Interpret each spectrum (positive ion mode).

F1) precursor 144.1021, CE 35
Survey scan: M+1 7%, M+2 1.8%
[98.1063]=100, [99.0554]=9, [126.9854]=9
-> Ion formula probably C7H14NO2+. Some main peaks are unassigned, so the spectrum may be mixed. It comes off at 7.2 min.

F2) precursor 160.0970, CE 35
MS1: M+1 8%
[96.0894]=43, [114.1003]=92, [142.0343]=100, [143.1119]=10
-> Composition C7H14NO3+; not identified further. This scan alone may not settle the call. Some main peaks are unassigned, so the spectrum may be mixed. It comes off at 7.2 min.

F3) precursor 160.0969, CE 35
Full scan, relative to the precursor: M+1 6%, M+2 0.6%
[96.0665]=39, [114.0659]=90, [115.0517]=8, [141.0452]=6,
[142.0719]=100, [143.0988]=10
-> Ion formula probably C7H14NO3+. This scan alone may not settle the call. Some main peaks are unassigned, so the spectrum may be mixed. It comes off at 7.2 min.

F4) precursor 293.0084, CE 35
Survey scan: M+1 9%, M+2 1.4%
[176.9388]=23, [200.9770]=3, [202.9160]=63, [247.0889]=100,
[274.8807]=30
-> Reads as inorganic or metal-containing ion. This scan alone may not settle the call. (p = 0.78). It comes off at 7.2 min.

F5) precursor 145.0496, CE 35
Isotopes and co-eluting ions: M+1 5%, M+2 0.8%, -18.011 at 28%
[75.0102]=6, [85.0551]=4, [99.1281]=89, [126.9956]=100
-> Ion formula probably C6H9O4+. This scan alone may not settle the call. Some main peaks are unassigned, so the spectrum may be mixed. It comes off at 7.2 min.

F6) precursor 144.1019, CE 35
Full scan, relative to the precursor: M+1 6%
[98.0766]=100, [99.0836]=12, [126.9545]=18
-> Ion formula probably C7H14NO2+. Some main peaks are unassigned, so the spectrum may be mixed. It comes off at 7.2 min.

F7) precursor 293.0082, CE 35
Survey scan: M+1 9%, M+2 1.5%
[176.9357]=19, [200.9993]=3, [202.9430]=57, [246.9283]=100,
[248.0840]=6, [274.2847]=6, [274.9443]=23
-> Reads as inorganic or metal-containing ion. (p = 0.80). It comes off at 7.3 min.

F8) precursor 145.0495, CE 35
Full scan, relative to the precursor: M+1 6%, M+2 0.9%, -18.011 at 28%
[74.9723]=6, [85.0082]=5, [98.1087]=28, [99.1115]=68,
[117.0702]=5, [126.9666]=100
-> Ion formula probably C6H9O4+. This scan alone may not settle the call. Some main peaks are unassigned, so the spectrum may be mixed. It comes off at 7.3 min.

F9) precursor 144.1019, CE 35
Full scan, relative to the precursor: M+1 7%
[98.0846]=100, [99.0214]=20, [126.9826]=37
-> Ion formula probably C7H14NO2+. Some main peaks are unassigned, so the spectrum may be mixed. It comes off at 7.3 min.

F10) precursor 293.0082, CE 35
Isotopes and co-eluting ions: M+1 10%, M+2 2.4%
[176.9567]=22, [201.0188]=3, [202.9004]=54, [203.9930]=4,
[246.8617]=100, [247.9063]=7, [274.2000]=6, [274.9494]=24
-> Reads as inorganic or metal-containing ion. (p = 0.80). It comes off at 7.3 min.

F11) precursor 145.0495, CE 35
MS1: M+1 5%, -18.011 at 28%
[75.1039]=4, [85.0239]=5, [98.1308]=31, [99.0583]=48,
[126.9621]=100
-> Composition C6H9O4+; not identified further. Some main peaks are unassigned, so the spectrum may be mixed. It comes off at 7.3 min.

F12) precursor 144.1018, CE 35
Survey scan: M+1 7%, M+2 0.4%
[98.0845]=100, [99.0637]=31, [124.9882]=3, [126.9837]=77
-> Ion formula probably C7H14NO2+. This scan alone may not settle the call. Some main peaks are unassigned, so the spectrum may be mixed. It comes off at 7.3 min.

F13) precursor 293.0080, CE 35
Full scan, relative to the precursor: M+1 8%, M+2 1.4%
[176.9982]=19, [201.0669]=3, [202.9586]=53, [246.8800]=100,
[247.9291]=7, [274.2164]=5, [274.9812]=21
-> Reads as inorganic or metal-containing ion. This scan alone may not settle the call. (p = 0.78). It comes off at 7.3 min.

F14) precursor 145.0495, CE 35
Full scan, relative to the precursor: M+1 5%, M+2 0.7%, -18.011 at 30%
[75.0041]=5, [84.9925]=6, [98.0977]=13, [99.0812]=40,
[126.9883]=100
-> Ion formula probably C6H9O4+. This scan alone may not settle the call. Some main peaks are unassigned, so the spectrum may be mixed. It comes off at 7.3 min.

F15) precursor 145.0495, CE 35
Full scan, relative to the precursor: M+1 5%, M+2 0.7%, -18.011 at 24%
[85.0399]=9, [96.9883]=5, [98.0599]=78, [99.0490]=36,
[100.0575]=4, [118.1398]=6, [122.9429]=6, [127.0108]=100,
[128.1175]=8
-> Ion formula probably C6H9O4+. This scan alone may not settle the call. Some main peaks are unassigned, so the spectrum may be mixed. It comes off at 7.3 min.

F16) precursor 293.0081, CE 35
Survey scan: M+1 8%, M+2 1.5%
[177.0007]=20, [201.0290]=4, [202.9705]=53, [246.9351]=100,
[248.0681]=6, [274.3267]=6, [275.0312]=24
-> Reads as inorganic or metal-containing ion. This scan alone may not settle the call. (p = 0.78). It comes off at 7.3 min.

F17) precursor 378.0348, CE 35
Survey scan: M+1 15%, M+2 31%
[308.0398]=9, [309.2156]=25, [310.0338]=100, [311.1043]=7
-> Reads as inorganic or metal-containing ion. This scan alone may not settle the call. (p = 0.78). It comes off at 7.3 min.

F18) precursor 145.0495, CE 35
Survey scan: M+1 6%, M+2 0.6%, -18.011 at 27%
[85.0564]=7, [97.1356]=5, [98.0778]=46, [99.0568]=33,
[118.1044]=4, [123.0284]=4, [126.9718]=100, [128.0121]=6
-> Ion formula probably C6H9O4+. This scan alone may not settle the call. Some main peaks are unassigned, so the spectrum may be mixed. It comes off at 7.4 min.

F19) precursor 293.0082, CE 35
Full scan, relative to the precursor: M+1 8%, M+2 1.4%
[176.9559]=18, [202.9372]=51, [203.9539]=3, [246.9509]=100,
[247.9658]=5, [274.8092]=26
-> Reads as inorganic or metal-containing ion. (p = 0.65). It comes off at 7.4 min.

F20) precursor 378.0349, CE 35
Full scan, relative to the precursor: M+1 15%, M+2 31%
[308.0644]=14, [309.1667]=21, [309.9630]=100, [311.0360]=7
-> Reads as inorganic or metal-containing ion. This scan alone may not settle the call. (p = 0.78). It comes off at 7.4 min.

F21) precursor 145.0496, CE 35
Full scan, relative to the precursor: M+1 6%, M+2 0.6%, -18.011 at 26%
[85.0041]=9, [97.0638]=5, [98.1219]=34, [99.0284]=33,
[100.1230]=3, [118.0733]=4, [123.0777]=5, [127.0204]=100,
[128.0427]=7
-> Ion formula probably C6H9O4+. This scan alone may not settle the call. Some main peaks are unassigned, so the spectrum may be mixed. It comes off at 7.4 min.

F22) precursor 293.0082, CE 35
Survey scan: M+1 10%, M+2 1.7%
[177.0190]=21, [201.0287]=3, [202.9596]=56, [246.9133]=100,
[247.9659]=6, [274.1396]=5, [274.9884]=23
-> Reads as inorganic or metal-containing ion. This scan alone may not settle the call. (p = 0.78). It comes off at 7.4 min.

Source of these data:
Listed for the study as a whole: Jatropha curcas, blank sample
Acquired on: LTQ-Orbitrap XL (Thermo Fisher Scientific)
Sample: organism: Jatropha curcas; isolate: KDRI2022_SE15_JC0002; tissue: fruit; dev stage: stage 2
Project: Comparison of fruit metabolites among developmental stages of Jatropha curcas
